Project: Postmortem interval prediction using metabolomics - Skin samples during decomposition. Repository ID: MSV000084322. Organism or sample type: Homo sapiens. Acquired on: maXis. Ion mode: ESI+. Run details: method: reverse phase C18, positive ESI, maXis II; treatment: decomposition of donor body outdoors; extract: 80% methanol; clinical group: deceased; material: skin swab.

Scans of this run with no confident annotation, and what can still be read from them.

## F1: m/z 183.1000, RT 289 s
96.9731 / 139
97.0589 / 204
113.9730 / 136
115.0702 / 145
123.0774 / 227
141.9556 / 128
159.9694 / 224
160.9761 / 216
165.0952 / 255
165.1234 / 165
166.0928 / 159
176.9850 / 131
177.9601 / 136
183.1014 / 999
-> Best ion formula, uncertain: C10H15O3+. A better scan would help confirm this. Some main peaks are unassigned, so the spectrum may be mixed.

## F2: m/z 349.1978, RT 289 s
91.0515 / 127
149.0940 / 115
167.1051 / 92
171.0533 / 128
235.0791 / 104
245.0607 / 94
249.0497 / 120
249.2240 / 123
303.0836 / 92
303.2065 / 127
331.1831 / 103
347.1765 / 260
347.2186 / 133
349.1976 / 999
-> Best ion formula, uncertain: C18H30NaO5+. This ion alone may not settle the call.

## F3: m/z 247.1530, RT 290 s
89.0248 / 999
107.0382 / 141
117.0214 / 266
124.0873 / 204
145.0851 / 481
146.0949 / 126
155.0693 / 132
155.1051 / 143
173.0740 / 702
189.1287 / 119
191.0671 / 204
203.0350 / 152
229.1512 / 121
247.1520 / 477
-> Ion formula C12H23O5+; adduct and structure open. A better scan would help confirm this.

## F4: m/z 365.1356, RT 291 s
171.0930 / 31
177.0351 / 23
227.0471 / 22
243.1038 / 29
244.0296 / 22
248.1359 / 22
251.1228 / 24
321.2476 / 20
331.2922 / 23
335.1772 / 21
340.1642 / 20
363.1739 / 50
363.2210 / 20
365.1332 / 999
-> Ion formula C20H22NaO5+; adduct and structure open. This ion alone may not settle the call.

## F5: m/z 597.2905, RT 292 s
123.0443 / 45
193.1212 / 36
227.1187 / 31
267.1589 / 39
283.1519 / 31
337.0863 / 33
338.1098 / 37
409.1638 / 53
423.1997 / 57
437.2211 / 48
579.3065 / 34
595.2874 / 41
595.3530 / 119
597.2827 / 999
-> Ion formula C28H46NaO12+; adduct and structure open. This ion alone may not settle the call.

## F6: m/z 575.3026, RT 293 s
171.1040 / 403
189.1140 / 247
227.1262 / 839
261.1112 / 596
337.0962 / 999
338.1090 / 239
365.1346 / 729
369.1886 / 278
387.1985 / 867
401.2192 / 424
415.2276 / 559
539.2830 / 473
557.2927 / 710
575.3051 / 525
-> Ion formula C28H47O12+; adduct and structure open. A better scan would help confirm this.

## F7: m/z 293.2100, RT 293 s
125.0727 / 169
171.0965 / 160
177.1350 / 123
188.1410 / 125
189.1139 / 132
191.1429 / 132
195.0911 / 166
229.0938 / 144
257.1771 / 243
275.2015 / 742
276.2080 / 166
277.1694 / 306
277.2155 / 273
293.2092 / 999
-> Best ion formula, uncertain: C18H29O3+.

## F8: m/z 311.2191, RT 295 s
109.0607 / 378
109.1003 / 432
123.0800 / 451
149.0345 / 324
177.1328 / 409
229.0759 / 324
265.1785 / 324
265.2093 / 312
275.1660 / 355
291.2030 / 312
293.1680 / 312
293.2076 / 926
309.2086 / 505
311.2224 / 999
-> Best ion formula, uncertain: C18H31O4+. A better scan would help confirm this.

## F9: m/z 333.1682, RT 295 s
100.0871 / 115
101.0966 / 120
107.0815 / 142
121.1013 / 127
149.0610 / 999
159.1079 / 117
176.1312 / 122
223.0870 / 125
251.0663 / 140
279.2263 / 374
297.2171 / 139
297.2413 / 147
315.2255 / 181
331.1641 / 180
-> Best ion formula, uncertain: C17H26NaO5+. This ion alone may not settle the call.

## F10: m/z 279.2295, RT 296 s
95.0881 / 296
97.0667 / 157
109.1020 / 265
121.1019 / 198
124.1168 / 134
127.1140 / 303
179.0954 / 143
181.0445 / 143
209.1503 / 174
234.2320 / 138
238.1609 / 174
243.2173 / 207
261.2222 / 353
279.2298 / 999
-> Best ion formula, uncertain: C18H31O2+.

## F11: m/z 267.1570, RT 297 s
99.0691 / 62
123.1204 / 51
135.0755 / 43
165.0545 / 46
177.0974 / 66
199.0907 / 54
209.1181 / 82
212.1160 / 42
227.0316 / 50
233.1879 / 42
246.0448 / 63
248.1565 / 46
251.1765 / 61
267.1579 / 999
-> Best ion formula, uncertain: C15H23O4+. A better scan would help confirm this.

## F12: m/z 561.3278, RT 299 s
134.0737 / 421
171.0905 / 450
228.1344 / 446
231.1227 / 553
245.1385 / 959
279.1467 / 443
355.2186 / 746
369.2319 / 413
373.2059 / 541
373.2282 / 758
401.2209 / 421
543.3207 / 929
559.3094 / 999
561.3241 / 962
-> Precursor loses H2O to 543.3207. Tentative formulas, best first: C29H45N4O7+ (score 0.23, explains 96%).

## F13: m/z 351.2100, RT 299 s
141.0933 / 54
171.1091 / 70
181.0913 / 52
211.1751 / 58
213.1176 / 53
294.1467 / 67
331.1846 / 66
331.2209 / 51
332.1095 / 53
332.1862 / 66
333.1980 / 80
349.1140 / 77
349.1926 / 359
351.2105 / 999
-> Best ion formula, uncertain: C18H32NaO5+. This ion alone may not settle the call.

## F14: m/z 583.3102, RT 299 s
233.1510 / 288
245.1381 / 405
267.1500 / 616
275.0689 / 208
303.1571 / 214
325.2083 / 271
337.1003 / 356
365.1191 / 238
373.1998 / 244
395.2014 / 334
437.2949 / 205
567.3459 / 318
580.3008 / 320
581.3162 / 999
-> Best ion formula, uncertain: C28H48NaO11+. This ion alone may not settle the call.
Annotated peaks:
  437.2949 = C25H41O6+
  395.2014 = C19H32NaO7+
  373.1998 = C20H30NaO5+
  365.1191 = C16H22NaO8+
  233.1510 = C13H22NaO2+

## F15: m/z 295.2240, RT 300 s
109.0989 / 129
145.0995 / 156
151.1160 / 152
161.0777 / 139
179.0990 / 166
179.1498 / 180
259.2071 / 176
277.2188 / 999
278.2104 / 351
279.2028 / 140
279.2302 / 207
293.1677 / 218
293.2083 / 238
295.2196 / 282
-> Best ion formula, uncertain: C18H31O3+. Some main peaks are unassigned, so the spectrum may be mixed.

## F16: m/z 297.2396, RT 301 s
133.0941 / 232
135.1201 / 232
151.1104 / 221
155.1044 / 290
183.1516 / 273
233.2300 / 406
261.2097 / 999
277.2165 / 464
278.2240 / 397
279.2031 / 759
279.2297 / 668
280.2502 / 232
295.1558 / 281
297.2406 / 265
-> Best ion formula, uncertain: C18H33O3+. A better scan would help confirm this. Some main peaks are unassigned, so the spectrum may be mixed.

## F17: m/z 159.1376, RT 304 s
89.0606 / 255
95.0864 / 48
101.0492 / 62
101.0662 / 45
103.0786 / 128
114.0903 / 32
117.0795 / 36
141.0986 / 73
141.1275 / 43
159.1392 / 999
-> C9H19O2+; most likely C9H18O2 as [M+H]+. No structure assigned.

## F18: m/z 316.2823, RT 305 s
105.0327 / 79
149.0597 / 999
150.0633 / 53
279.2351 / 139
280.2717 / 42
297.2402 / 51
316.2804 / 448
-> Best ion formula, uncertain: C18H38NO3+. A better scan would help confirm this.

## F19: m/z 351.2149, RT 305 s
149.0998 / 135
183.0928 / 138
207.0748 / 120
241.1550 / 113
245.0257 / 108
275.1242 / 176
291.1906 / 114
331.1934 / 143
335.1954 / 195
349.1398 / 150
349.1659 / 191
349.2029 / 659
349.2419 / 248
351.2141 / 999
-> Best ion formula, uncertain: C20H31O5+. A better scan would help confirm this.

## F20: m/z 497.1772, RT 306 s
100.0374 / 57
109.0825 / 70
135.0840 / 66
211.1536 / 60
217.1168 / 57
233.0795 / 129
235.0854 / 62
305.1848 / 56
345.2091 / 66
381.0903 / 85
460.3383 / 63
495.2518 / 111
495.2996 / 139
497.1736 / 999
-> Ion formula C25H30NaO9+; adduct and structure open. A better scan would help confirm this.

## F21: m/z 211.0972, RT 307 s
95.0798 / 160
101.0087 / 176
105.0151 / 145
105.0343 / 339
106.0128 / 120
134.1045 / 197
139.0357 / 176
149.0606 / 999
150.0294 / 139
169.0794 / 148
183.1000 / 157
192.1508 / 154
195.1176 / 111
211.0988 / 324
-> Ion formula C11H15O4+; adduct and structure open. A better scan would help confirm this.

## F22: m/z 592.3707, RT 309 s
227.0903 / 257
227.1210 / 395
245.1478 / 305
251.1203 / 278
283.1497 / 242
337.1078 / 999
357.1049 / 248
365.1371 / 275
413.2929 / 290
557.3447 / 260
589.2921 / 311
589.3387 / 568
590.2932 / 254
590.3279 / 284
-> Best ion formula, uncertain: C29H54NO11+. This ion alone may not settle the call.

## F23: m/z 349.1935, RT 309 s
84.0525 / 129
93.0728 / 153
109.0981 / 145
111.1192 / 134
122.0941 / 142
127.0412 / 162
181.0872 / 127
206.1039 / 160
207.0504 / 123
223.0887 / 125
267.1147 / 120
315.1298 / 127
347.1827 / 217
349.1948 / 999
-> Best ion formula, uncertain: C18H30NaO5+. This ion alone may not settle the call.

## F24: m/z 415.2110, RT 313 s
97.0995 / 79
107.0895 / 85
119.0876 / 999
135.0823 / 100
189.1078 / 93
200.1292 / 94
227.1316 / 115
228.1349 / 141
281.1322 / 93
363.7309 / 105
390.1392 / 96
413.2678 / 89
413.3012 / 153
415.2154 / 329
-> Best ion formula, uncertain: C22H32NaO6+. Some main peaks are unassigned, so the spectrum may be mixed.

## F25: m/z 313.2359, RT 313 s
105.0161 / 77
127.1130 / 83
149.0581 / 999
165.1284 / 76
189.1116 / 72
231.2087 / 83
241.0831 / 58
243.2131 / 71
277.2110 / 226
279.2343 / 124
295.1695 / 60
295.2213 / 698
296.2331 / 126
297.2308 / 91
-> Best ion formula, uncertain: C18H33O4+.
Annotated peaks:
  231.2087 = C17H27+ loss of CH6O4
  189.1116 = C9H17O4+
  165.1284 = C11H17O+
  149.0581 = C9H9O2+
  127.1130 = C8H15O+
Structure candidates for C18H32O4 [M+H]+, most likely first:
  9,10-Dioxo-octadecanoic acid, CCCCCCCCC(=O)C(=O)CCCCCCCC(=O)O, p=10%
  other, p=90%

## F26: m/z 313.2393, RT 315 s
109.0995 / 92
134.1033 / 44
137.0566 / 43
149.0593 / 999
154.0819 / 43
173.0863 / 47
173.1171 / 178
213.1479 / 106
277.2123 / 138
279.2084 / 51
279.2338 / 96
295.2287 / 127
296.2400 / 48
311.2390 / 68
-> C18H33O4+; most likely C18H32O4 as [M+H]+. No structure assigned. A better scan would help confirm this.
Annotated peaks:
  295.2287 = C18H31O3+ loss of H2O
  213.1479 = C12H21O3+
  173.1171 = C9H17O3+
  149.0593 = C9H9O2+
  109.0995 = C8H13+

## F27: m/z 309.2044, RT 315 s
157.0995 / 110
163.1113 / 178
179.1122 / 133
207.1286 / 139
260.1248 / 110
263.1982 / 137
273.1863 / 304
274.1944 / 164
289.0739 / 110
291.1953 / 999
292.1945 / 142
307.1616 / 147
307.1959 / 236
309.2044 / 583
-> Best ion formula, uncertain: C18H29O4+.
Annotated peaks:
  309.2044 = C18H29O4+ precursor
  291.1953 = C18H27O3+ loss of H2O
  273.1863 = C18H25O2+ loss of 2 H2O
  263.1982 = C17H27O2+ loss of CH2O2
  163.1113 = C11H15O+
  157.0995 = C12H13+

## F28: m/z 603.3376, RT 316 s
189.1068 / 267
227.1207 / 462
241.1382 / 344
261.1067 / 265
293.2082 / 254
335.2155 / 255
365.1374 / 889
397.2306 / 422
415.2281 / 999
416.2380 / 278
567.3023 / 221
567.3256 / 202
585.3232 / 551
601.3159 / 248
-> Ion formula C30H51O12+; adduct and structure open. A better scan would help confirm this. Some main peaks are unassigned, so the spectrum may be mixed.

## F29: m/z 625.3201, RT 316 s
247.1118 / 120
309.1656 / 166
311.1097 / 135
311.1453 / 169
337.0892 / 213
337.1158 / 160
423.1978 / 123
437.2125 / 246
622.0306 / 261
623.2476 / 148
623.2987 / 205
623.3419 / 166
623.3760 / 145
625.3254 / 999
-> Best ion formula, uncertain: C30H50NaO12+. This ion alone may not settle the call.
Annotated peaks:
  625.3254 = C30H50NaO12+ precursor
  337.1158 = C13H21O10+
